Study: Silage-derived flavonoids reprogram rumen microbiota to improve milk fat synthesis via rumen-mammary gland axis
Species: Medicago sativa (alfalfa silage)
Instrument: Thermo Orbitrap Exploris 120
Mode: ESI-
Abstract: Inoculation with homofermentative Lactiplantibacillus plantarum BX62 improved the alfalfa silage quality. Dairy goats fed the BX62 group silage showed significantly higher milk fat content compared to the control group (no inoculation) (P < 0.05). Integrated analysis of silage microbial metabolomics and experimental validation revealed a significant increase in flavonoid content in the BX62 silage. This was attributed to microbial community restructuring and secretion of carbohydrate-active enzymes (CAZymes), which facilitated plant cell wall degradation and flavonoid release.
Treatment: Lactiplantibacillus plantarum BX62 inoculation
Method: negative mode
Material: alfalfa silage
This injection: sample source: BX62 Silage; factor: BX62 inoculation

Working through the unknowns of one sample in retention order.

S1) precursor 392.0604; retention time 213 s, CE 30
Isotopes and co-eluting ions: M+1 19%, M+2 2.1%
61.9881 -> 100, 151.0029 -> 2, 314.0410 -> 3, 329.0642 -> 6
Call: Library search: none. Formula candidates: C17H14NO10- (score 0.84, explains 90%).

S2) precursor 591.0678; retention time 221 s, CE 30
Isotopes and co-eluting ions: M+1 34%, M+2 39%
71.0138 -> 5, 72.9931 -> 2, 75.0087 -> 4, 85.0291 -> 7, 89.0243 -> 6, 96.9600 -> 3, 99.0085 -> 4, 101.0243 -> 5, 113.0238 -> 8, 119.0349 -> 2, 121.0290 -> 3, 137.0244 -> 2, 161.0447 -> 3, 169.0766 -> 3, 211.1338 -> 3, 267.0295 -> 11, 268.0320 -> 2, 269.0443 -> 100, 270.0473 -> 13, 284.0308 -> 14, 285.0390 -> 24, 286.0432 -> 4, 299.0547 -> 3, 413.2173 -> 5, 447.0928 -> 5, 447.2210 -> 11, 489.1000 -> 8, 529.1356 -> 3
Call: Tentative composition C30H20ClO11-. This ion alone may not settle the call. Estimated probability 0.72.
Peaks:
m/z 71.0138 C3H3O2-
m/z 85.0291 C4H5O2-
m/z 89.0243 C3H5O3-
m/z 101.0243 C4H5O3-
m/z 113.0238 C5H5O3-
m/z 269.0443 C15H9O5-
m/z 284.0308 C15H8O6-•
m/z 285.0390 C15H9O6-

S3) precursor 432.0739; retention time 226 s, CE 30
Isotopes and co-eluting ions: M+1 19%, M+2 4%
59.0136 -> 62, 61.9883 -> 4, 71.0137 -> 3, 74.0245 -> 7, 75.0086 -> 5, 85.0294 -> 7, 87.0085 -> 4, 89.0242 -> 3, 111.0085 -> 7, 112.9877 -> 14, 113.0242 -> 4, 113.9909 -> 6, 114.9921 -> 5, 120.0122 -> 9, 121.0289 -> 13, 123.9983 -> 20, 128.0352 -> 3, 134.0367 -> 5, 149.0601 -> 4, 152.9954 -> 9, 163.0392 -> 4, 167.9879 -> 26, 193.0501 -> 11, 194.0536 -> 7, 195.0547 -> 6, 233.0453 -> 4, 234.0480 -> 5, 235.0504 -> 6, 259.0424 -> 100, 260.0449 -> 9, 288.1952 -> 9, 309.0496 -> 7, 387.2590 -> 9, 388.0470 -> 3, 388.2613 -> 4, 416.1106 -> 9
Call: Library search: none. No formula scored well. By mass alone: 111.0085 C5H3O3-, 85.0294 C4H5O2-, 74.0245 C2H4NO2-, 59.0136 C2H3O2-.

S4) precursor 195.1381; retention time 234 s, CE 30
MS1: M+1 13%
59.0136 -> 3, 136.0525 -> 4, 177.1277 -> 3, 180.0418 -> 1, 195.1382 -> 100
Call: Ion C12H19O2-, likely [M-H]- of C12H20O2; structure open. Estimated probability 0.99.
Peaks:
m/z 59.0136 C2H3O2- (C10H16 lost)
m/z 177.1277 C12H17O- (H2O lost)
m/z 195.1382 precursor

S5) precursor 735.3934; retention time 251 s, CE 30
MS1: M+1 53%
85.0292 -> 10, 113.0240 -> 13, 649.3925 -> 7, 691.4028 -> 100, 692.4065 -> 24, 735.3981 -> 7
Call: Ion C39H59O13-, likely [M-H]- of C39H60O13; structure open. Estimated probability 0.85.
Peaks:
m/z 85.0292 C4H5O2-
m/z 113.0240 C5H5O3-
m/z 649.3925 C36H57O10- (C3H2O3 lost)
m/z 691.4028 C38H59O11- (CO2 lost)
m/z 735.3981 precursor

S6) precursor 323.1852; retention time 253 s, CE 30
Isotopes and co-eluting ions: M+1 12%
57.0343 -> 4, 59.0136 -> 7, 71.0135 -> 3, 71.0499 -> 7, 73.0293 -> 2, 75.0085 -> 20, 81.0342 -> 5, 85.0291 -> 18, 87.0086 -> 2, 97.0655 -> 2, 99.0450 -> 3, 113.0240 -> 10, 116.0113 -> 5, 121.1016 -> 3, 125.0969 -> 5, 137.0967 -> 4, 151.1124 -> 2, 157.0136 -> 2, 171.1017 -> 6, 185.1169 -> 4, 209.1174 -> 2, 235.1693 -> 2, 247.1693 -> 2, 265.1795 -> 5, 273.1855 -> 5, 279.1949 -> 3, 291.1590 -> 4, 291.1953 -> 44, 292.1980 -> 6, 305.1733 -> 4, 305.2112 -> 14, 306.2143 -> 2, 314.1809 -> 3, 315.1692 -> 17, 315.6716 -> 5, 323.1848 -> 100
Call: Ion formula C18H27O5-; adduct and structure open. This scan alone may not settle the call.

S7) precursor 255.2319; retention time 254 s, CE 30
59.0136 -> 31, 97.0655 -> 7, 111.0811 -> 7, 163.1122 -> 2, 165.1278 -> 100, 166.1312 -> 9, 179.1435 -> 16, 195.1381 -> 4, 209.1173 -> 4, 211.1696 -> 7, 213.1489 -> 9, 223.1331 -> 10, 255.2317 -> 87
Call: Ion formula C16H31O2-; adduct and structure open. May be an in-source fragment. The spectrum may be mixed.

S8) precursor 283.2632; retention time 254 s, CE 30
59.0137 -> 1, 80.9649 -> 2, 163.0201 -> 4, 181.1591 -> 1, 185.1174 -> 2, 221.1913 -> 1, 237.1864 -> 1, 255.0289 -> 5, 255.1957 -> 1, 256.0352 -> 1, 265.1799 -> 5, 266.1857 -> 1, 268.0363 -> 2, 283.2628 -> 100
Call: Tentative composition C18H35O2-. The spectrum may be mixed.

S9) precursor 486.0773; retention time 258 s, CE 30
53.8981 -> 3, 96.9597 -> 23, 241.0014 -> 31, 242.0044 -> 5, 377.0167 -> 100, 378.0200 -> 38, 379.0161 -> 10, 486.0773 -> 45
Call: Ion C20H21O12S-, likely [M-H]- of C20H22O12S; structure open. The selected precursor is its M+1 isotope peak. Estimated probability 0.88.

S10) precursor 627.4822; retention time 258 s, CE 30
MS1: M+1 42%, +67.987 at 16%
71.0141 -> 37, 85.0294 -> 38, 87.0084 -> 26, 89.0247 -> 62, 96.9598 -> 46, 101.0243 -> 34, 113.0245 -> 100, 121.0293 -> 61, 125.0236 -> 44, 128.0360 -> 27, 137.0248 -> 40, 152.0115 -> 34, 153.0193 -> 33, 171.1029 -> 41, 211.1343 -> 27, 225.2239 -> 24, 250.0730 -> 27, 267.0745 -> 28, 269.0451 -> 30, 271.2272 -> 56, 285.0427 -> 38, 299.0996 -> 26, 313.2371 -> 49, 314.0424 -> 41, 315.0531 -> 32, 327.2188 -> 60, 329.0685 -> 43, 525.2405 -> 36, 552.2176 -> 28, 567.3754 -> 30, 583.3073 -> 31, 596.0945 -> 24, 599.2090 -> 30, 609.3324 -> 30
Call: Ion formula C36H67O8-; adduct and structure open. This ion alone may not settle the call.

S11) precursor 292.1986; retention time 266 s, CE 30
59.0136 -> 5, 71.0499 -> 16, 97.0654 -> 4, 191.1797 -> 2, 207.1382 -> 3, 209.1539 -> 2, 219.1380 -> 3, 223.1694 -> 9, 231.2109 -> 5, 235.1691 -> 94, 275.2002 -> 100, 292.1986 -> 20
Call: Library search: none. No formula scored well. By mass alone: 71.0499 C4H7O-, 59.0136 C2H3O2-.

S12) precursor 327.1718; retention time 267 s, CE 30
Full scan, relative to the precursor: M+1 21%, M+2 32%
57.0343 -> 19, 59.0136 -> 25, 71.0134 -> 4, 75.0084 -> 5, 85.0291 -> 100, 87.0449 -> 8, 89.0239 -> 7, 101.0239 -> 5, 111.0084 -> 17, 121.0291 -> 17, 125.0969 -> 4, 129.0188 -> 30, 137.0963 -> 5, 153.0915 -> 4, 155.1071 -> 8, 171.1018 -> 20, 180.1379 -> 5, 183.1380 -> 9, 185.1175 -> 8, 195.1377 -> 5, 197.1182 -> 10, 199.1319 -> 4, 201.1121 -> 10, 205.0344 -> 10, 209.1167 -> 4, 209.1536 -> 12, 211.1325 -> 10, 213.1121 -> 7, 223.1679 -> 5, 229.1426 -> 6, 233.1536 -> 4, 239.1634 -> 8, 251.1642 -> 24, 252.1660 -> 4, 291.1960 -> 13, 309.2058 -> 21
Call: A weak lead: FA 18:4;O, C18H28O3, [M+Cl]-. This ion alone may not settle the call. Estimated probability 0.53.
Peaks:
m/z 57.0343 C3H5O-
m/z 59.0136 C2H3O2-
m/z 71.0134 C3H3O2-
m/z 75.0084 C2H3O3-
m/z 85.0291 C4H5O2-
m/z 87.0449 C4H7O2-
m/z 89.0239 C3H5O3-
m/z 101.0239 C4H5O3-
m/z 111.0084 C5H3O3-
m/z 121.0291 C7H5O2-
m/z 125.0969 C8H13O-
m/z 137.0963 C9H13O- (C9H15ClO2 lost)
m/z 153.0915 C9H13O2- (C9H15ClO lost)
m/z 155.1071 C9H15O2- (C9H13ClO lost)
m/z 171.1018 C9H15O3- (C9H13Cl lost)
m/z 183.1380 C11H19O2- (C7H9ClO lost)
m/z 185.1175 C10H17O3- (C8H11Cl lost)
m/z 195.1377 C12H19O2- (C6H9ClO lost)
m/z 197.1182 C11H17O3- (C7H11Cl lost)
m/z 209.1167 C12H17O3- (C6H11Cl lost)
m/z 209.1536 C13H21O2- (C5H7ClO lost)
m/z 211.1325 C12H19O3- (C6H9Cl lost)
m/z 233.1536 C15H21O2- (C3H7ClO lost)
m/z 239.1634 C14H23O3- (C4H5Cl lost)
m/z 251.1642 C15H23O3- (C3H5Cl lost)
m/z 291.1960 C18H27O3- (HCl lost)

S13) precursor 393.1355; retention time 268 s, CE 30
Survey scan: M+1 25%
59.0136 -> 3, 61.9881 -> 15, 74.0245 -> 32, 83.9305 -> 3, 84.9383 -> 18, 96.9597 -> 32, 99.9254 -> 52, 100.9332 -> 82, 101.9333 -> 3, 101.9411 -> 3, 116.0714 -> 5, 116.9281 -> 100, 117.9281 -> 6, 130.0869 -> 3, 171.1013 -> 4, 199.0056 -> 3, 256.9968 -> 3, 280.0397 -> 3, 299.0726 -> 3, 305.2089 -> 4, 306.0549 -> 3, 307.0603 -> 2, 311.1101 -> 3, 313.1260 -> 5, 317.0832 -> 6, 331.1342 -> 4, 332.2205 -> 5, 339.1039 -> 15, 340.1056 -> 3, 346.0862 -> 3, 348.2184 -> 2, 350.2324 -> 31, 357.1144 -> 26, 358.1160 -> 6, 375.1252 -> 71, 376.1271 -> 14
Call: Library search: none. No formula scored well. Precursor loses H2O to 375.1252, 2 H2O to 357.1144, 3 H2O to 339.1039. By mass alone: 116.0714 C5H10NO2-, 74.0245 C2H4NO2-.

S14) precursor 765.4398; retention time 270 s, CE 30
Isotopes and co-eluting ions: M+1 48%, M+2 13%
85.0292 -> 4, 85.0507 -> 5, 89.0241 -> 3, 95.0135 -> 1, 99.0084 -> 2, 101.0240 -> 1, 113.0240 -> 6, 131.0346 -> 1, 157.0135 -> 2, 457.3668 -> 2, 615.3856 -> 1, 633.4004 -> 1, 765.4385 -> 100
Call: Tentatively Soyasaponin IV, CC1(C)CC(O)C2(C)CCC3(C)C(=CCC4C5(C)CCC(OC6OC(C(=O)O)C(O)C(O)C6OC6OCC(O)C(O)C6O)C(C)(CO)C5CCC43C)C2C1 or a related isomer (C41H66O13, [M-H]-). Estimated probability 0.65.
Chance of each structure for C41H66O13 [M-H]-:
Soyasaponin IV, CC1(C)CC(O)C2(C)CCC3(C)C(=CCC4C5(C)CCC(OC6OC(C(=O)O)C(O)C(O)C6OC6OCC(O)C(O)C6O)C(C)(CO)C5CCC43C)C2C1 (12%)
CC1(C)CC(O)C2(C)CCC3(C)C(=CCC4C5(C)CCC(OC6OC(C(=O)O)C(O)C(O)C6OC6OC(CO)C(O)C6O)C(C)(CO)C5CCC43C)C2C1 (4%)
CC1(C)CCC2(C(=O)O)CCC3(C)C(CCC4C5(C)CCCC(C)(OC6OC(C(=O)O)C(OC7OC(CO)C(O)C7O)C(O)C6O)C5CCC43C)C2(C)C1 (4%)
not listed (80%)
Peaks:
m/z 85.0292 C4H5O2-
m/z 89.0241 C3H5O3-
m/z 95.0135 C5H3O2-
m/z 99.0084 C4H3O3-
m/z 101.0240 C4H5O3-
m/z 113.0240 C5H5O3-
m/z 131.0346 C5H7O4-
m/z 157.0135 C6H5O5-
m/z 457.3668 C30H49O3-
m/z 765.4385 precursor

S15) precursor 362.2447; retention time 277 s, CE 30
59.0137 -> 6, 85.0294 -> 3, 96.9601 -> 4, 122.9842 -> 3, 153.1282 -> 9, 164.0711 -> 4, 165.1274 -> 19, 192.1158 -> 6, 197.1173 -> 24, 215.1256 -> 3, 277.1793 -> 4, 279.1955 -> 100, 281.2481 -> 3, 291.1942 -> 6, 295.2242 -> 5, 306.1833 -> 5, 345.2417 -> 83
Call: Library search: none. Formula candidates: C18H37NO4P- (score 0.42, explains 78%). By mass alone: 165.1274 C11H17O-, 153.1282 C10H17O-, 59.0137 C2H3O2-.

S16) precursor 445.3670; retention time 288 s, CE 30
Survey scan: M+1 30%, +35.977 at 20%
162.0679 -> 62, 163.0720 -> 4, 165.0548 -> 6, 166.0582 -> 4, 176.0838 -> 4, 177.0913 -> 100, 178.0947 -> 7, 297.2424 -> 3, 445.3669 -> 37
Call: Likely Tocopherylquinone, CC1=C(C)C(=O)C(CCC(C)(O)CCCC(C)CCCC(C)CCCC(C)C)=C(C)C1=O or a close isomer (C29H50O3, [M-H]-). Likely class: Prenol lipids. Estimated probability 0.70.
Chance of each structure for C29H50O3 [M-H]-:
Tocopherylquinone, CC1=C(C)C(=O)C(CCC(C)(O)CCCC(C)CCCC(C)CCCC(C)C)=C(C)C1=O (70%)
Cc1c(C)c2c(c(C)c1O)CCC(C)(CCCC(C)CCCC(C)CCCC(C)(C)O)O2 (4%)
not listed (26%)
Peaks:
m/z 162.0679 C10H10O2-•
m/z 165.0548 C9H9O3-
m/z 177.0913 C11H13O2-
m/z 445.3669 precursor
